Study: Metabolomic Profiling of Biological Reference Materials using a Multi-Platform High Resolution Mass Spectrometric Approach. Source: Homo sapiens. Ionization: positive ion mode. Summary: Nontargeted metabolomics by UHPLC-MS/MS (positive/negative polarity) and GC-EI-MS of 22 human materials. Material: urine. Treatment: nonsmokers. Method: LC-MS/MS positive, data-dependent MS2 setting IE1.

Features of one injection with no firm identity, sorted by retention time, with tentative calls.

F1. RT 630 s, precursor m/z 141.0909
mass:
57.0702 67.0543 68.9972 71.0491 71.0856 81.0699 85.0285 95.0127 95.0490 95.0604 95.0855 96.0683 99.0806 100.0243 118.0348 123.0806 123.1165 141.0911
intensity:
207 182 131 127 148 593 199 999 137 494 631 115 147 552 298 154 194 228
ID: Losses from the precursor: H2O to 123.0806, CH2O2 to 95.0855, C4H8 to 85.0285, C2H4O2 to 81.0699. Main product ions: 95.0855 C7H11+, 81.0699 C6H9+, 57.0702 C4H9+. The ion is C8H13O2+.

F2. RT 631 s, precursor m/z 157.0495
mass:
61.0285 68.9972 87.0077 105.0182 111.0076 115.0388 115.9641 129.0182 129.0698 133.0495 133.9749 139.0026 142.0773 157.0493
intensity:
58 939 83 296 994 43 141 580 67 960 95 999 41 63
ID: Losses from the precursor: C2H4 to 129.0182, C2H6O to 111.0076. Assigned ions: 129.0182 C5H5O4+, 111.0076 C5H3O3+, 105.0182 C3H5O4+, 68.9972 C3HO2+. The ion is C7H9O4+. Confidence 0.94.

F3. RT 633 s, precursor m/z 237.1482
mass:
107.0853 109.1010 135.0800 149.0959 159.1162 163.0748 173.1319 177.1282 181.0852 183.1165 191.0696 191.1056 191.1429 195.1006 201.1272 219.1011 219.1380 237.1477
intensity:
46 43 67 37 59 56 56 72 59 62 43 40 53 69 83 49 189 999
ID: Losses from the precursor: H2O to 219.1380, 2 H2O to 201.1272, C3H6 to 195.1006, C2H4O2 to 177.1282. Peaks explained: 219.1380 C14H19O2+, 201.1272 C14H17O+, 177.1282 C12H17O+. Ion C14H21O3+, likely [M+H]+ of C14H20O3; structure open. Confidence 0.84.

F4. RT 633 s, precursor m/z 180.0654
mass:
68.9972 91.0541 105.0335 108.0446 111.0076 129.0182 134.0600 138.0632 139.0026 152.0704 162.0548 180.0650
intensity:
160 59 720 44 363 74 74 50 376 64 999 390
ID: Losses from the precursor: H2O to 162.0548, C2H5NO2 to 105.0335. Assigned ions: 162.0548 C9H8NO2+, 105.0335 C7H5O+. Ion C9H10NO3+, likely [M+H]+ of C9H9NO3; structure open. Confidence 0.88.
Possible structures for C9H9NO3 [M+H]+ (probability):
  Hippuric acid, O=C(O)CNC(=O)c1ccccc1: 0.19
  3-hydroxy-2-methyl-2,3-dihydro-1H-indole-5,6-dione, CC1NC2=CC(=O)C(=O)C=C2C1O: 0.13
  Adrenochrome, CN1CC(O)C2=CC(=O)C(=O)C=C21: 0.10
  not listed: 0.58

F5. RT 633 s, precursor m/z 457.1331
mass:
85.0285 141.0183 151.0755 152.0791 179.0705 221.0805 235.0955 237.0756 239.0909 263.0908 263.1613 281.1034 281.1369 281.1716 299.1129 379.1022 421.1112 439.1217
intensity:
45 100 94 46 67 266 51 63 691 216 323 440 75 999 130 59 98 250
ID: Losses from the precursor: H2O to 439.1217. Fragments: 299.1129 C14H19O7+, 263.0908 C14H15O5+, 239.0909 C12H15O5+, 221.0805 C12H13O4+. Ion formula probably C20H25O12+.

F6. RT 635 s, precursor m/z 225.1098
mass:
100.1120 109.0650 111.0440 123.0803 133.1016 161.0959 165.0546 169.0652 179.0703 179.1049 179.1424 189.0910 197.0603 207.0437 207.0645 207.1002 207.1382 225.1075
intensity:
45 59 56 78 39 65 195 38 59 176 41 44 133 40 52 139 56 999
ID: Losses from the precursor: H2O to 207.1002, CH2O2 to 179.1049. No formula scored well. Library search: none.

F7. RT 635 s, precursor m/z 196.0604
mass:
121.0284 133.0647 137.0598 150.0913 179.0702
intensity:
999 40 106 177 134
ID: Losses from the precursor: C2H5NO2 to 121.0284. Ion formula probably C9H10NO4+. This spectrum alone may not be enough to confirm it. Confidence 0.79.

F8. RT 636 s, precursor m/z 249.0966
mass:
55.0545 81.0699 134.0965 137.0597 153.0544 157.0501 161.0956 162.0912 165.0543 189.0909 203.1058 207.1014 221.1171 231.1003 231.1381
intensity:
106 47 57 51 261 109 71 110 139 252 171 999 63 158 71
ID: Ion formula probably C10H17O7+. Another ion of the same compound would help confirm this. Much of the strong signal is not assigned to this ion.

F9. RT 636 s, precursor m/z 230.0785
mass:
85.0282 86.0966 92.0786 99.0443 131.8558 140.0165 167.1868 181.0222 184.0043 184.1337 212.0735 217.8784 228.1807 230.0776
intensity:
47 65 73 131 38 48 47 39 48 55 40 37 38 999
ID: Ion formula probably C11H13NNaO3+. Another ion of the same compound would help confirm this.

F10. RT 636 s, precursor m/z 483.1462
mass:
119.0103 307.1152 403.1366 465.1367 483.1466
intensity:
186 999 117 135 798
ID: Losses from the precursor: H2O to 465.1367, C6H8O6 to 307.1152. Fragments: 465.1367 C20H26NaO11+, 403.1366 C19H24NaO8+, 307.1152 C14H20NaO6+, 119.0103 C5H4NaO2+. Ion C20H28NaO12+, likely [M+Na]+ of C20H28O12; structure open. Confidence 0.72.

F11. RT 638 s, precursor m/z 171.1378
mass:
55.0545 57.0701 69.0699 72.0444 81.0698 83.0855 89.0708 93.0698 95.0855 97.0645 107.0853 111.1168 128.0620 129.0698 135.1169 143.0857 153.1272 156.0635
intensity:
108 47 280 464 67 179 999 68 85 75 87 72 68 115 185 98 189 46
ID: Losses from the precursor: H2O to 153.1272, 2 H2O to 135.1169. Fragments: 153.1272 C10H17O+, 135.1169 C10H15+, 107.0853 C8H11+, 83.0855 C6H11+, 69.0699 C5H9+, 55.0545 C4H7+. Ion C10H19O2+, likely [M+H]+ of C10H18O2; structure open.

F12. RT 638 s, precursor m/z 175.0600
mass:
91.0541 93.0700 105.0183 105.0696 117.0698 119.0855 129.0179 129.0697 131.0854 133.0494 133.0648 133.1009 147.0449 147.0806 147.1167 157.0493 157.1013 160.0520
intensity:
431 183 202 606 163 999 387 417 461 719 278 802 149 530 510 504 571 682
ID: Losses from the precursor: H2O to 157.0493, C2H2O to 133.0494, C2H6O to 129.0179. Fragments: 157.0493 C7H9O4+, 133.0494 C5H9O4+. Ion C7H11O5+, likely [M+H]+ of C7H10O5; structure open.

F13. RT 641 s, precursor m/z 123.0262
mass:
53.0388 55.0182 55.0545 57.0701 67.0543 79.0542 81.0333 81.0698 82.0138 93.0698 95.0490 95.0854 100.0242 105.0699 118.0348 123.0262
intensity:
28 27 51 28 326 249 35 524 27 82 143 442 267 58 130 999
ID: No formula scored well. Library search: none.

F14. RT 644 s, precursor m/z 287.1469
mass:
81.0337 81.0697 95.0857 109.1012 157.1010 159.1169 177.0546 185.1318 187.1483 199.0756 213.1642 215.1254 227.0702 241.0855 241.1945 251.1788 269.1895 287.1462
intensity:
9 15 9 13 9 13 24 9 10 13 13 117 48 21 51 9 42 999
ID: By mass alone: 159.1169 C12H15+, 109.1012 C8H13+, 81.0697 C6H9+. No formula scored well. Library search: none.

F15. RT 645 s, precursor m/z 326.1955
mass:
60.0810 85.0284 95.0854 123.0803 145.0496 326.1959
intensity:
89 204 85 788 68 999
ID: Fragment formulas: 145.0496 C6H9O4+, 123.0803 C8H11O+, 95.0854 C7H11+, 85.0284 C4H5O2+, 60.0810 C3H10N+. Ion formula probably C17H28NO5+. Confidence 0.66.

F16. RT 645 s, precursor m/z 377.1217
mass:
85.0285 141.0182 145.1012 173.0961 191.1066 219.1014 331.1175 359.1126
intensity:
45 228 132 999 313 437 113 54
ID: Losses from the precursor: CH2O2 to 331.1175. Fragment formulas: 219.1014 C13H15O3+, 191.1066 C12H15O2+, 173.0961 C12H13O+, 141.0182 C6H5O4+. Ion formula probably C19H21O8+. Confidence 0.80.

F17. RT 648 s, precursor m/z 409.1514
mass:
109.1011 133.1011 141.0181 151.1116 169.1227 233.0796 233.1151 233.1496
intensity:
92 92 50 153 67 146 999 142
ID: By mass alone: 151.1116 C10H15O+, 133.1011 C10H13+, 109.1011 C8H13+. No formula scored well. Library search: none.

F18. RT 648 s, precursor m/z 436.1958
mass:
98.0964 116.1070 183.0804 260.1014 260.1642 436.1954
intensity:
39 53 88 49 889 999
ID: Losses from the precursor: C6H8O6 to 260.1642. Peaks explained: 260.1642 C16H22NO2+, 183.0804 C13H11O+, 116.1070 C6H14NO+. [M+H]+ of C22H29NO8; probably Propranolol glucuronide, CC(C)NCC(COc1cccc2ccccc12)OC1OC(C(=O)O)C(O)C(O)C1O or a near isomer. Confidence 0.72.
Possible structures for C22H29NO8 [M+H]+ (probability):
  Propranolol glucuronide, CC(C)NCC(COc1cccc2ccccc12)OC1OC(C(=O)O)C(O)C(O)C1O: 0.72
  CC(C)N(CC(O)COc1cccc2ccccc12)C1OC(C(=O)O)C(O)C(O)C1O (in silico): 0.03
  not listed: 0.25

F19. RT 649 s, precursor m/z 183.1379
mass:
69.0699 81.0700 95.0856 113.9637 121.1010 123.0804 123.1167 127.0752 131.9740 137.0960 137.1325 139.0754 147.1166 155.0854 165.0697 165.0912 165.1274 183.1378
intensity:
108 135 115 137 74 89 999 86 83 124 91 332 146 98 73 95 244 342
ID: Losses from the precursor: H2O to 165.1274, 2 H2O to 147.1166, C2H6O to 137.0960, C2H4O2 to 123.1167. Main product ions: 165.1274 C11H17O+, 139.0754 C8H11O2+, 123.1167 C9H15+. Ion C11H19O2+, likely [M+H]+ of C11H18O2; structure open. Confidence 0.76.
Possible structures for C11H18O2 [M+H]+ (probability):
  CC1(C)CCCC2(C)OC(=O)CC12: 0.09
  6-(3-hexenyl)tetrahydro-2H-pyran-2-one, CCC=CCCC1CCCC(=O)O1: 0.07
  not listed: 0.84

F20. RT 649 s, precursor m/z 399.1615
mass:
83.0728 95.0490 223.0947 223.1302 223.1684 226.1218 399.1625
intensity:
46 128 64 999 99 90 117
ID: Losses from the precursor: C6H8O6 to 223.1302. Fragments: 223.1684 C14H23O2+, 223.1302 C11H20NaO3+, 95.0490 C6H7O+. Ion C17H28NaO9+, likely [M+Na]+ of C17H28O9; structure open. Confidence 0.88.

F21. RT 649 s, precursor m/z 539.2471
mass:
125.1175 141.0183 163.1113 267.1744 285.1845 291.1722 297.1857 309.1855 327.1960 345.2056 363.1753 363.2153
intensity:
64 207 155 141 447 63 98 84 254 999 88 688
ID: Losses from the precursor: C6H8O6 to 363.2153. Ion formula probably C28H35N4O7+. This scan alone may not settle the call. Confidence 0.57.
Possible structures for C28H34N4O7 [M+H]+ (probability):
  NC(CCC(=O)O)C(=O)NC(Cc1ccccc1)C(=O)N1CCCC1C(=O)NC(Cc1ccccc1)C(=O)O (in silico): 0.11
  not listed: 0.89

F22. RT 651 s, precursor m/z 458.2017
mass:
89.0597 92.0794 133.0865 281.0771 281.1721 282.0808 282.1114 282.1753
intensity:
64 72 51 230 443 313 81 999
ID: The ion is C21H32NO10+. This scan alone may not settle the call.

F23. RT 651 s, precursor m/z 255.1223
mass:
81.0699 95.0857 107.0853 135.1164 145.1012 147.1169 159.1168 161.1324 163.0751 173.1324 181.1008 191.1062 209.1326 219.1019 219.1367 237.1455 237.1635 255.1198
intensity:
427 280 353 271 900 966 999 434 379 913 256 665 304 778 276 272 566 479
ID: Losses from the precursor: 2 H2O to 219.1019, CH2O2 + H2O to 191.1062. Fragment formulas: 159.1168 C12H15+, 147.1169 C11H15+. Ion formula probably C13H19O5+. Confidence 0.63.

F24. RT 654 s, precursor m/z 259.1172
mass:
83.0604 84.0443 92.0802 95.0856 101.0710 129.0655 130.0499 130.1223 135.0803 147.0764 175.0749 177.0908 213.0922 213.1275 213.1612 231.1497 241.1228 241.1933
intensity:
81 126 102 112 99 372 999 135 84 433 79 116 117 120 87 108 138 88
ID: The ion is C12H19O6+. Another ion of the same compound would help confirm this.

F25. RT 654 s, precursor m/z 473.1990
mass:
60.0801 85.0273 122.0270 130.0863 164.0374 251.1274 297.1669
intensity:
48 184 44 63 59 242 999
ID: Losses from the precursor: C6H8O6 to 297.1669. Peaks explained: 297.1669 C14H26NaO5+, 251.1274 C14H19O4+. Ion formula probably C20H34NaO11+. Confidence 0.51.
